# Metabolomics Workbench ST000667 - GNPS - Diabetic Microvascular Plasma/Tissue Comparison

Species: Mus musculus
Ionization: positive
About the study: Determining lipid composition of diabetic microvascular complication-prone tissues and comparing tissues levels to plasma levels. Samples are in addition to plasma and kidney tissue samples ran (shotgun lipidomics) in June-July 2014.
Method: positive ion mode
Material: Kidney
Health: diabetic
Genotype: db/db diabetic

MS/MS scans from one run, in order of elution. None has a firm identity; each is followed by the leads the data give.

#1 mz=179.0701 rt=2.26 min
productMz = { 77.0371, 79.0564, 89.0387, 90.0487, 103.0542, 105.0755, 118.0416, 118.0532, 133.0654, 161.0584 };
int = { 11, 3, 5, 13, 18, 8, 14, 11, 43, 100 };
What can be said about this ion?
Composition C10H11O3+; not identified further. Another ion of the same compound would help confirm this.

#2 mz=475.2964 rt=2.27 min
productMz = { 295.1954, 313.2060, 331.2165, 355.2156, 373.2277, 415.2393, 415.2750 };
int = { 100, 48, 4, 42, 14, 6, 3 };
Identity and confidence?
Formula candidates: C30H39N2O3+ (93% of fragment height). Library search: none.

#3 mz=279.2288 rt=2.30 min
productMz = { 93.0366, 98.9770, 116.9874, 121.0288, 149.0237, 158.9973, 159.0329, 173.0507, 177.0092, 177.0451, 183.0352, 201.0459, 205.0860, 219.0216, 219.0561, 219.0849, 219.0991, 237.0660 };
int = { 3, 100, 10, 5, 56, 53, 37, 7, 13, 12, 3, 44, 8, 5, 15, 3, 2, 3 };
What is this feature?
Composition C16H32NaO2+; not identified further. Another ion of the same compound would help confirm this. Much of the strong signal is not assigned to this ion.

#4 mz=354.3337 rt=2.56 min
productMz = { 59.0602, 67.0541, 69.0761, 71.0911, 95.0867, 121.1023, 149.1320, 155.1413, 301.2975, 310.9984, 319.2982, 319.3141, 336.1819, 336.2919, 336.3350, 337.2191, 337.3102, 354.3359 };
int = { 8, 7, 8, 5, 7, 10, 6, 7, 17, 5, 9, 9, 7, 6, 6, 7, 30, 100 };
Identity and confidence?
Composition C22H44NO2+; not identified further. A better scan would help confirm this.

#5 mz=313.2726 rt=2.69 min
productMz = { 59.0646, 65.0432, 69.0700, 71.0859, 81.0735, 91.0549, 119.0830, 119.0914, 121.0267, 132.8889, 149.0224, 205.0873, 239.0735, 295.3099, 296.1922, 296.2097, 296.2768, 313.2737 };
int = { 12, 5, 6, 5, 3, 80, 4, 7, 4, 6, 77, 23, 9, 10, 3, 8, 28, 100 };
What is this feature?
Best ion formula, uncertain: C19H37O3+. Another ion of the same compound would help confirm this.

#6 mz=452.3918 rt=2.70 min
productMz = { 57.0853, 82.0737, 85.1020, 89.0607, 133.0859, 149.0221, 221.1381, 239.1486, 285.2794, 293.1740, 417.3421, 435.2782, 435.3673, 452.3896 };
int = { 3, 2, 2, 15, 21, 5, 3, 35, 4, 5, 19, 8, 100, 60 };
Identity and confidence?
Precursor loses NH3 to 435.3673. By mass alone: 89.0607 C4H9O2+. Formula: undetermined. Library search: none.

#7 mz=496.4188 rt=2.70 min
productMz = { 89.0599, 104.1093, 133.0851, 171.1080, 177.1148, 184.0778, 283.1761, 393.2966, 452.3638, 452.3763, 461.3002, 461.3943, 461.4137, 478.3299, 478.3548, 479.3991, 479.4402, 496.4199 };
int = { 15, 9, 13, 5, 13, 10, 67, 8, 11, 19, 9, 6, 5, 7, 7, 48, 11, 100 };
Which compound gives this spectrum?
Best ion formula, uncertain: C26H58NO7+. A better scan would help confirm this.

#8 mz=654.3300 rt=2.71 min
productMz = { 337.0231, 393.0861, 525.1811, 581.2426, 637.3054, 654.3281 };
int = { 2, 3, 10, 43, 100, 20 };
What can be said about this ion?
Best ion formula, uncertain: C33H54NO8P2+.
Chance of each structure for C33H50O8P2 [M+NH4]+: 38% CC(C)(C)c1ccc(OP2(=O)OCC3(CO2)COP(=O)(Oc2ccc(C(C)(C)C)cc2C(C)(C)C)OC3)c(C(C)(C)C)c1; 62% something else
Fragment ions: 525.1811 C25H35O8P2+; 581.2426 C29H43O8P2+ loss of C4H11N; 637.3054 C33H51O8P2+ loss of NH3; 654.3281 C33H54NO8P2+ (precursor)

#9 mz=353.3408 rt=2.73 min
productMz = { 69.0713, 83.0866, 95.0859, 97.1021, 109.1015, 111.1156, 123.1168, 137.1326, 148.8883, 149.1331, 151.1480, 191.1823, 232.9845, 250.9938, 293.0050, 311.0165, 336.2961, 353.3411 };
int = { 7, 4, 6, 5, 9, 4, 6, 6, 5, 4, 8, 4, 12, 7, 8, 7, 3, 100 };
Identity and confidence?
Best ion formula, uncertain: C23H45O2+.

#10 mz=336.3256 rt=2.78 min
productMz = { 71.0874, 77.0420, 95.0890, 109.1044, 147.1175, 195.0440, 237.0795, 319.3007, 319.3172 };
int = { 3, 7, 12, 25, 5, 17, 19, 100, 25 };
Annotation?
Precursor loses NH3 to 319.3007. Formula candidates: C22H42NO+ (32% of fragment height). The first would be C22H41NO as [M+H]+. Under C22H42NO+: main product ions: 319.3007 C22H39O+, 147.1175 C11H15+. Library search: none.

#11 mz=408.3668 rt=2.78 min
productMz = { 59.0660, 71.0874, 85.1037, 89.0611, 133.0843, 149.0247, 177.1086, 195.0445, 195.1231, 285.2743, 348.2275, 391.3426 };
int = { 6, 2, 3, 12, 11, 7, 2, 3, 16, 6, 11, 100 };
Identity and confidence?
[M+NH4]+ of C22H46O5; a weak lead is 2-[2-[2-(2-tetradecoxyethoxy)ethoxy]ethoxy]ethanol, CCCCCCCCCCCCCCOCCOCCOCCOCCO or something close to it. Likely class: Organooxygen compounds.
Chance of each structure for C22H46O5 [M+NH4]+: 59% 2-[2-[2-(2-tetradecoxyethoxy)ethoxy]ethoxy]ethanol, CCCCCCCCCCCCCCOCCOCCOCCOCCO; 41% something else
Fragment ions: 195.1231 C8H19O5+; 391.3426 C22H47O5+ loss of NH3

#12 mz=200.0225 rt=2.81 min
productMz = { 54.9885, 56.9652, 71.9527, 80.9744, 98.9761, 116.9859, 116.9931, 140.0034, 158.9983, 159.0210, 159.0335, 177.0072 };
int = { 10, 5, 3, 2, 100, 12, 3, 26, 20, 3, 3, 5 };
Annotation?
Reads as calcium adduct ion (CaC6H10NO4+).

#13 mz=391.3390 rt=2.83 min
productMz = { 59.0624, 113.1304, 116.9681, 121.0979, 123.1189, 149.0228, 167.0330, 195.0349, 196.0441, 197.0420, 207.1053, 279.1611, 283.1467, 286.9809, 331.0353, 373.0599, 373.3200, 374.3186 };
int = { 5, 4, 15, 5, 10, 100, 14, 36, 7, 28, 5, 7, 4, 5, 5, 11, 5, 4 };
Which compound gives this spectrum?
Best ion formula, uncertain: C22H47O5+. A better scan would help confirm this.

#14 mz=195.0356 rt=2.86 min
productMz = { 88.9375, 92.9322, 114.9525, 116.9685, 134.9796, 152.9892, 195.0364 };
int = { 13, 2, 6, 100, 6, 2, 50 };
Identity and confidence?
Reads as inorganic or metal-containing ion.

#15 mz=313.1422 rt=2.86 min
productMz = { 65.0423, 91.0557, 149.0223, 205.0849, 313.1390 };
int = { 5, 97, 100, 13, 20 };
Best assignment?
Composition C19H21O4+; not identified further. A better scan would help confirm this.

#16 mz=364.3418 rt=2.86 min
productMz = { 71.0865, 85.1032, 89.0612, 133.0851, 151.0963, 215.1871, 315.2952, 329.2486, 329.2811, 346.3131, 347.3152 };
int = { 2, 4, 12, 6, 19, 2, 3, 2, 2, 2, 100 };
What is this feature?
[M+NH4]+ of C20H42O4; a weak lead is 2-[2-(2-tetradecoxyethoxy)ethoxy]ethanol, CCCCCCCCCCCCCCOCCOCCOCCO or something close to it. Likely class: Organooxygen compounds. A better scan would help confirm this.
Chance of each structure for C20H42O4 [M+NH4]+: 52% 2-[2-(2-tetradecoxyethoxy)ethoxy]ethanol, CCCCCCCCCCCCCCOCCOCCOCCO; 48% something else
Fragment ions: 151.0963 C6H15O4+; 347.3152 C20H43O4+ loss of NH3

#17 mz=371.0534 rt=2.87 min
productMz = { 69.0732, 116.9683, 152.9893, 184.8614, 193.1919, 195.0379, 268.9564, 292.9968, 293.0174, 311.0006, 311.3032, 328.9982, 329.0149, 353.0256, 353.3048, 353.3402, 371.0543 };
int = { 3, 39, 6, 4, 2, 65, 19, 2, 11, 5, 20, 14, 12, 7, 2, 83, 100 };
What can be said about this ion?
Reads as metal adduct ion. A better scan would help confirm this.

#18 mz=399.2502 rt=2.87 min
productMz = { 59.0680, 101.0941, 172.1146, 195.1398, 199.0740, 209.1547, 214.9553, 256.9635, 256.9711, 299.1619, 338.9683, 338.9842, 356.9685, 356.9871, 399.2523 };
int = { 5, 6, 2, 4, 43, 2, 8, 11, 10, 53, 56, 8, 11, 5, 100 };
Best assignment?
Composition C18H40O7P+; not identified further.

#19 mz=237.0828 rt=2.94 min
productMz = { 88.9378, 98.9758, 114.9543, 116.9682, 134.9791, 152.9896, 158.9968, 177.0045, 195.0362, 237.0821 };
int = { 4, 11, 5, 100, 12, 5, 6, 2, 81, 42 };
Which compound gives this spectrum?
Reads as calcium adduct ion (CaC8H21O3S+).

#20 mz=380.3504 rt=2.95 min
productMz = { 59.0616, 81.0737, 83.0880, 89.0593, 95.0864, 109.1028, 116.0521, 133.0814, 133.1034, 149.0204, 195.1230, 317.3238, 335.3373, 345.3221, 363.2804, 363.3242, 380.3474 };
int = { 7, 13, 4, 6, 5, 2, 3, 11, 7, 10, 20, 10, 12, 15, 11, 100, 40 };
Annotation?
Best ion formula, uncertain: C24H46NO2+.

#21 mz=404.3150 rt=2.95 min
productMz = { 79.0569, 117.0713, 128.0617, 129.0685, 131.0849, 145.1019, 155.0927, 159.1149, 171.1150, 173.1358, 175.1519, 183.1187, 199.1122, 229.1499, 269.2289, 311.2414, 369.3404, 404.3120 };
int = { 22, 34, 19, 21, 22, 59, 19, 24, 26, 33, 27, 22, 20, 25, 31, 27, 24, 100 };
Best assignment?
By mass alone: 145.1019 C11H13+, 117.0713 C9H9+. Formula: undetermined. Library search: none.

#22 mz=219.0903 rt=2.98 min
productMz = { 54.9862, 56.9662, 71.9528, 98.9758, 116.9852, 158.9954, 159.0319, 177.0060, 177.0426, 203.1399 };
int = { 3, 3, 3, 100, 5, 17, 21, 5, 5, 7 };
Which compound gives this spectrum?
Reads as metal adduct ion.

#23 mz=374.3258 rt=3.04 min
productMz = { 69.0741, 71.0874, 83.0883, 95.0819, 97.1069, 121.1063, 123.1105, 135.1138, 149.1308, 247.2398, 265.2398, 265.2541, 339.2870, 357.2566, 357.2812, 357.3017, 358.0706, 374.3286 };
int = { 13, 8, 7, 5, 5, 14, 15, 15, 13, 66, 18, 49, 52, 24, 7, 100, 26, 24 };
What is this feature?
Composition C21H44NO4+; not identified further. A better scan would help confirm this.

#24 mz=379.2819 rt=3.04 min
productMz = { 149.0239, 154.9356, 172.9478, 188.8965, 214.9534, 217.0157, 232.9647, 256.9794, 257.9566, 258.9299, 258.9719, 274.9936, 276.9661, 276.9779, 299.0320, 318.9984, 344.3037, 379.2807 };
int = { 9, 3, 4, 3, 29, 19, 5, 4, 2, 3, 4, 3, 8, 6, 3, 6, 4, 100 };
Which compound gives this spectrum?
Best ion formula, uncertain: C21H40NaO4+. Another ion of the same compound would help confirm this.

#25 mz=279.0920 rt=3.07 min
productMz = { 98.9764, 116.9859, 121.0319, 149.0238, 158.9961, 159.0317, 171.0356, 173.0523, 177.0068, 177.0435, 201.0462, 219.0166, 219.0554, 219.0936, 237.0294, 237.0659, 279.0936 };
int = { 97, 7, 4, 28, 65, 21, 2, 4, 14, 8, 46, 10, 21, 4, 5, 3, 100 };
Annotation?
Composition C18H16OP+; not identified further. Much of the strong signal is not assigned to this ion.
